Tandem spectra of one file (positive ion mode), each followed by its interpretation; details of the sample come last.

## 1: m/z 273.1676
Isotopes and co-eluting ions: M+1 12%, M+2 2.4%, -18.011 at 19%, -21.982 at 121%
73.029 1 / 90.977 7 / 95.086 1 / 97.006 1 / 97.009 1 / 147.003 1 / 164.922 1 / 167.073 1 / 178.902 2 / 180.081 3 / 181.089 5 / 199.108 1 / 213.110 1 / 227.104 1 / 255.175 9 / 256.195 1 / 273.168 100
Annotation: The ion is C12H26NaO5+. This ion alone may not settle the call. RT = 13.4 min CE 27.5.

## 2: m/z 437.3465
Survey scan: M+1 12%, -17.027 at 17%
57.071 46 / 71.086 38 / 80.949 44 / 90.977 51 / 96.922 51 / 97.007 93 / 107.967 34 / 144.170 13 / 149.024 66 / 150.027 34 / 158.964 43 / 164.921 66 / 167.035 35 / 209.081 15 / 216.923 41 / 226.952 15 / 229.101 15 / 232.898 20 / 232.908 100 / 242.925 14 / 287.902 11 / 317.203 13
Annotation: The ion is C26H46NO4+. What was isolated is the M+1 isotope of that ion. RT = 13.5 min CE 27.5.

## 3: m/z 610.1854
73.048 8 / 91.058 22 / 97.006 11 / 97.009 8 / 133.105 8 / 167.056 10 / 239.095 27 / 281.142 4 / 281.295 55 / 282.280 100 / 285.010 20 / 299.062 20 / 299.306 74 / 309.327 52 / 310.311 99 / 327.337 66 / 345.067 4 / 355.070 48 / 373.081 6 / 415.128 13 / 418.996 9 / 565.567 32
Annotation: Reads as siloxane background ion. A better scan would help confirm this. Estimated probability 0.93. The spectrum may be mixed. RT = 13.5 min CE 27.5.

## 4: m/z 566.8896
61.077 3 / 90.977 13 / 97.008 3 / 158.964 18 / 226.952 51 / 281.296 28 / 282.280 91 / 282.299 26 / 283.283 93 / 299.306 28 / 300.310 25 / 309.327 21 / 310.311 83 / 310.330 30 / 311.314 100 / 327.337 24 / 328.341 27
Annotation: Reads as salt cluster ion (C8O8F12Na5+). A better scan would help confirm this. Estimated probability 0.80. The spectrum may be mixed. RT = 13.5 min CE 27.5.

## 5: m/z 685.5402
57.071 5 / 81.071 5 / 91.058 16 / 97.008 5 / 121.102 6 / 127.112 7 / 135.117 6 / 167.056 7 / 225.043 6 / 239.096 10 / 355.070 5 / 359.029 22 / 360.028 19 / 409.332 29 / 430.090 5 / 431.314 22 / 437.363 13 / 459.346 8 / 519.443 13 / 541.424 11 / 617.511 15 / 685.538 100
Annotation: C41H74NaO6+; most likely C41H74O6 as [M+Na]+. No structure assigned. Likely class: Glycerolipids. Estimated probability 0.94. The spectrum may be mixed. RT = 13.5 min CE 27.5.

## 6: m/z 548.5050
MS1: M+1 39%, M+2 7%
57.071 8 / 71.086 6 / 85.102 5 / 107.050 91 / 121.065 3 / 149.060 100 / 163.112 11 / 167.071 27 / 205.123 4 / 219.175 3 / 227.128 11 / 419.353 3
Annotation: Fragment formulas: 167.071 C9H11O3+, 163.112 C11H15O+, 149.060 C9H9O2+, 107.050 C7H7O+. [M+NH4]+ of C35H62O3; probably Irganox 1076, CCCCCCCCCCCCCCCCCCOC(=O)CCc1cc(C(C)(C)C)c(O)c(C(C)(C)C)c1 or a near isomer. Likely class: Fatty Acyls. Estimated probability 0.83. RT = 13.5 min CE 27.5.
Ranked candidates for C35H62O3 [M+NH4]+: Irganox 1076, CCCCCCCCCCCCCCCCCCOC(=O)CCc1cc(C(C)(C)C)c(O)c(C(C)(C)C)c1: 0.83; none of these: 0.17

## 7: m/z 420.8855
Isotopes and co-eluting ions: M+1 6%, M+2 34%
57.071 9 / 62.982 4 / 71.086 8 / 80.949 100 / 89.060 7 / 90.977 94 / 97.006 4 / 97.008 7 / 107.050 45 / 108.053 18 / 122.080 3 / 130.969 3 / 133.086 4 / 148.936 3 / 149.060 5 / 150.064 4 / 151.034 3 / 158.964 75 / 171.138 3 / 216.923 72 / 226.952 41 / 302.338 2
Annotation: Reads as inorganic or metal-containing ion. Estimated probability 0.80. RT = 13.5 min CE 27.5.

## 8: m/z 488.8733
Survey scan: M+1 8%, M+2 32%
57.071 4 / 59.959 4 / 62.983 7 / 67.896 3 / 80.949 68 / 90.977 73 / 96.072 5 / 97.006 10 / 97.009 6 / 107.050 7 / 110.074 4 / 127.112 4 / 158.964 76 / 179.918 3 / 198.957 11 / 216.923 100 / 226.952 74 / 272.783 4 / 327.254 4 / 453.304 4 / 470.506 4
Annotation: Reads as inorganic or metal-containing ion. Estimated probability 0.80. RT = 13.5 min CE 27.5.

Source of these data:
Sample origin: Homo sapiens
MS platform: Thermo Q Exactive Orbitrap
Study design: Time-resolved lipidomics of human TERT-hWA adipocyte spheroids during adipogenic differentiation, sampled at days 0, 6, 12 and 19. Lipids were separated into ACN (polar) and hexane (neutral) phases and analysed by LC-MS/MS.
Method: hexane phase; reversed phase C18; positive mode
Strain: TERT-hWA
Treatment: adipogenic differentiation cocktail
Material: Adipocyte spheroids
Time: day 12
Extract: hexane phase
Dataset: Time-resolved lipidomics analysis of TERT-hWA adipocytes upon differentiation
